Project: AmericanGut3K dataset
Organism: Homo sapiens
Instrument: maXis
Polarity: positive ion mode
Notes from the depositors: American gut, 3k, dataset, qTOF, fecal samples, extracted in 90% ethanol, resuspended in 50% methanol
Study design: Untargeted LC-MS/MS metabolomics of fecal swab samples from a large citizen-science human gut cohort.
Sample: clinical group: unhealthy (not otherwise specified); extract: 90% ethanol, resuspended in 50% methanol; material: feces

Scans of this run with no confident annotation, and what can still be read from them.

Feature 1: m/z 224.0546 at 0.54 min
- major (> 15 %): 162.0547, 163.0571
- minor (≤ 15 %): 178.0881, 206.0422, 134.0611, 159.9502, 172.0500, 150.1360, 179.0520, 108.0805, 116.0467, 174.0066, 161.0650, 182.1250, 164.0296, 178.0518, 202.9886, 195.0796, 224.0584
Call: C10H10NO5+; most likely C10H9NO5 as [M+H]+. No structure assigned. A better scan would help confirm this. (p = 0.88).
Candidates for C10H9NO5 [M+H]+, with the chance of each: 2,3-dihydro-3,5-dihydroxy-2-oxo-3-indoleacetic acid, O=C(O)CC1(O)C(=O)Nc2ccc(O)cc21 0.36; CC1(OC(=O)O)CC2=CC(=O)C(=O)C=C2N1 0.04; 4,6-dihydroxy-2-oxo-1,3-dihydroquinoline-4-carboxylic acid, O=C1CC(O)(C(=O)O)c2cc(O)ccc2N1 0.03; none of these 0.57
Peak assignments: 162.0547 = C9H8NO2+ loss of CH2O3; 108.0805 = C7H10N+ loss of C3O5

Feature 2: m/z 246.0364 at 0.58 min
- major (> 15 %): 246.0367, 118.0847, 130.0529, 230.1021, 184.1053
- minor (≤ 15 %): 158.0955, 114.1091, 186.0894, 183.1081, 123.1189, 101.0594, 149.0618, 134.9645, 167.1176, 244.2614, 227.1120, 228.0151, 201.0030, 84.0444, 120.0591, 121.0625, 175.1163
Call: Ion formula probably C10H9NNaO5+. Another ion of the same compound would help confirm this. Much of the strong signal is not assigned to this ion.

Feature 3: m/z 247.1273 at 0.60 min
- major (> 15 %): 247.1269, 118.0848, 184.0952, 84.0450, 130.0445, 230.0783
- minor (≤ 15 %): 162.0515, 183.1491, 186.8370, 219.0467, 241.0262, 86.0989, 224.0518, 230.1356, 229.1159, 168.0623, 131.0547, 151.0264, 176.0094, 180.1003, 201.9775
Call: Composition C10H19N2O5+; not identified further. A better scan would help confirm this.

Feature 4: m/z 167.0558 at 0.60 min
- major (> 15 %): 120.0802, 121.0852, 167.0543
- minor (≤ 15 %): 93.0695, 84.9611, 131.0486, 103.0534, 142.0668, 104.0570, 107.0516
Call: Ion formula probably C6H7N4O2+. A better scan would help confirm this. Much of the strong signal is not assigned to this ion.

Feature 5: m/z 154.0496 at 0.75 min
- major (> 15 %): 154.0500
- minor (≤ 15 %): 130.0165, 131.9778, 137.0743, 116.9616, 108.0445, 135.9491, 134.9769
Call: Ion formula probably C7H8NO3+.

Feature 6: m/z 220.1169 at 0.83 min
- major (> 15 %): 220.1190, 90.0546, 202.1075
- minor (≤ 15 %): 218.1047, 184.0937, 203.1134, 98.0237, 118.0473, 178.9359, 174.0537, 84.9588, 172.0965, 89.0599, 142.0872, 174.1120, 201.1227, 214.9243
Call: C9H18NO5+; most likely C9H17NO5 as [M+H]+. No structure assigned. (p = 0.86).
Candidates for C9H17NO5 [M+H]+, with the chance of each: pantothenic acid, CC(C)(CO)C(O)C(=O)NCCC(=O)O 0.39; none of these 0.61
Peak assignments: 220.1190 = precursor; 202.1075 = C9H16NO4+ loss of H2O; 174.1120 = C8H16NO3+ loss of CH2O2; 172.0965 = C8H14NO3+ loss of CH4O2; 98.0237 = C4H4NO2+ loss of C5H14O3; 90.0546 = C3H8NO2+ loss of C6H10O3; 89.0599 = C4H9O2+ loss of C5H9NO3

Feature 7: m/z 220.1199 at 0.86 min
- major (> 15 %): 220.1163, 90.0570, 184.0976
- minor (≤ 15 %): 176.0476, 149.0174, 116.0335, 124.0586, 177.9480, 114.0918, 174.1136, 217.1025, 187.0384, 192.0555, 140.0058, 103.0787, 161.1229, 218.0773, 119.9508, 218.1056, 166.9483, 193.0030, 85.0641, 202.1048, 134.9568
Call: Neutral losses: 2 H2O to 184.0976, CH2O2 to 174.1136. By mass alone: 114.0918 C6H12NO+. No formula scored well. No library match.

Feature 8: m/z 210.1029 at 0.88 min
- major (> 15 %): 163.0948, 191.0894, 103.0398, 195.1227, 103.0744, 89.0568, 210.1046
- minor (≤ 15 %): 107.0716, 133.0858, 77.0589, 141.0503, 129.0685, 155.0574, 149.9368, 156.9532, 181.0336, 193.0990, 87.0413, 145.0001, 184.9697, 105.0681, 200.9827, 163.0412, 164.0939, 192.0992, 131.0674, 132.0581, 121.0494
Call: No formula scored well. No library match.

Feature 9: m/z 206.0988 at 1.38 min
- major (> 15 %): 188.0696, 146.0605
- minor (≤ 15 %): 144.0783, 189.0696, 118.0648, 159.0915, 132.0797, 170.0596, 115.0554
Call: By mass alone: 132.0797 C9H10N+, 118.0648 C8H8N+. No formula scored well. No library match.

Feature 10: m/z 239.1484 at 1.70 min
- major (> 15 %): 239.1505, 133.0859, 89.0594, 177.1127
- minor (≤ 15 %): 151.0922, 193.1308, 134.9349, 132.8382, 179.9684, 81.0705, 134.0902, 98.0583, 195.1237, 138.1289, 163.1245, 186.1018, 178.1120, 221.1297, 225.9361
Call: Candidate ion formulas, none certain: C10H23O6+ 0.57. The first would be C10H22O6 as [M+H]+. Under C10H23O6+: fragment formulas: 177.1127 C8H17O4+, 133.0859 C6H13O3+, 89.0594 C4H9O2+, 81.0705 C6H9+. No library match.

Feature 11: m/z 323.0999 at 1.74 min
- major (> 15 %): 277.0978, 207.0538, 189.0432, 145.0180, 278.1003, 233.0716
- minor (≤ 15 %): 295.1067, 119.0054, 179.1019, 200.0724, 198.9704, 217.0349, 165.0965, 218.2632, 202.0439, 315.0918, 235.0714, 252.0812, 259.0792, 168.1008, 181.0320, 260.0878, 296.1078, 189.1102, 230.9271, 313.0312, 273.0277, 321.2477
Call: Ion formula probably C11H20N2O7P+. A better scan would help confirm this.

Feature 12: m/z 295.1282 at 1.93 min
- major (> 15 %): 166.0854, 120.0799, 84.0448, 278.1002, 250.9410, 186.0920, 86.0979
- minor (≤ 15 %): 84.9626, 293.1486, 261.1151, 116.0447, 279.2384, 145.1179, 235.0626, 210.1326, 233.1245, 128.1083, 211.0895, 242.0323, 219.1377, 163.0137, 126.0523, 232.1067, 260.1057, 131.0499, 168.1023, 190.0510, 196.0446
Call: [M+H]+ of C14H18N2O5; best candidate, uncertain: Glutamylphenylalanine, NC(CCC(=O)NC(Cc1ccccc1)C(=O)O)C(=O)O. (p = 0.58).
Candidates for C14H18N2O5 [M+H]+, with the chance of each: Glutamylphenylalanine, NC(CCC(=O)NC(Cc1ccccc1)C(=O)O)C(=O)O 0.58; none of these 0.42
Peak assignments: 278.1002 = C14H16NO5+ loss of NH3; 186.0920 = C12H12NO+ loss of C2H7NO4; 168.1023 = C9H14NO2+ loss of C5H5NO3; 166.0854 = C9H12NO2+ loss of C5H7NO3; 131.0499 = C9H7O+ loss of C5H12N2O4; 120.0799 = C8H10N+ loss of C6H9NO5; 84.0448 = C4H6NO+

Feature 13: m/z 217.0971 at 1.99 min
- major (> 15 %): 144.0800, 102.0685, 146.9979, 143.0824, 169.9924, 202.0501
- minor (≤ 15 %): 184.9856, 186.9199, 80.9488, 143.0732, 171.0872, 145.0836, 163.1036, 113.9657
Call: By mass alone: 144.0800 C10H10N+. Candidate ion formulas, none certain: C12H13N2O2+ 0.21. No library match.

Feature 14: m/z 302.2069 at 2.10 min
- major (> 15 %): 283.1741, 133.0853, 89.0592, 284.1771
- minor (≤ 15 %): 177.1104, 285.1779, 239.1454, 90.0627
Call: Probably not a sample metabolite as such: magnesium adduct ion, MgC16H31O2Na+. (p = 0.53)

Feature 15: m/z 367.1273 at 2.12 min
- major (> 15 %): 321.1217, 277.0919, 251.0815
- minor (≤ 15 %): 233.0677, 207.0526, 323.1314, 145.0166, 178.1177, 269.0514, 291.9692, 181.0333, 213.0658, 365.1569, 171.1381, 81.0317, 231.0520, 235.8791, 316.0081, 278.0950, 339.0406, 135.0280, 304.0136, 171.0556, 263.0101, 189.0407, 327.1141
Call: C20H19N2O5+; most likely C20H18N2O5 as [M+H]+. No structure assigned. A better scan would help confirm this. (p = 0.74).
Peak assignments: 321.1217 = C19H17N2O3+ loss of CH2O2; 251.0815 = C15H11N2O2+ loss of C5H8O3; 233.0677 = C12H11NO4+•; 213.0658 = C12H9N2O2+ loss of C8H10O3

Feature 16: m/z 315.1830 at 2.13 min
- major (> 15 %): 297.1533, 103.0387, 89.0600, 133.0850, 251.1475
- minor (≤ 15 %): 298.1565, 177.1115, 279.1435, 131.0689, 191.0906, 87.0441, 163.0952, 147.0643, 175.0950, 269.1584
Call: Probably not a sample metabolite as such: magnesium adduct ion, MgC15H31O3S+. (p = 0.50)

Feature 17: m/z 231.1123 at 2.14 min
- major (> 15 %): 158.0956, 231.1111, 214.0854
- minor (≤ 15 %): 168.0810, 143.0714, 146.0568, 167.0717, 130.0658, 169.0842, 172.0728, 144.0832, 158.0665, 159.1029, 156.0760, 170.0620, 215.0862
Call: Likely Tetrahydroharman-3-carboxylic acid, CC1NC(C(=O)O)Cc2c1[nH]c1ccccc21 (C13H14N2O2, [M+H]+). A better scan would help confirm this. (p = 0.77).
Candidates for C13H14N2O2 [M+H]+, with the chance of each: Tetrahydroharman-3-carboxylic acid, CC1NC(C(=O)O)Cc2c1[nH]c1ccccc21 0.77; none of these 0.23
Peak assignments: 231.1111 = precursor; 214.0854 = C13H12NO2+ loss of NH3; 168.0810 = C12H10N+ loss of CH5NO2; 158.0956 = C11H12N+ loss of C2H3NO2; 130.0658 = C9H8N+ indolylmethyl (quinolinium)

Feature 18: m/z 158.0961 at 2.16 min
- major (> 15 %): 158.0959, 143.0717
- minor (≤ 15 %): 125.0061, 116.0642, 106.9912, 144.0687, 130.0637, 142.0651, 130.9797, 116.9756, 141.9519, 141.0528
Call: Composition C11H12N+; not identified further. Possibly formed in the source.

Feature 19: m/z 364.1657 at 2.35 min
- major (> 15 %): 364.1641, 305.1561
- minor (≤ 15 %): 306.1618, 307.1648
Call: Composition C21H22N3O3+; not identified further. A better scan would help confirm this.
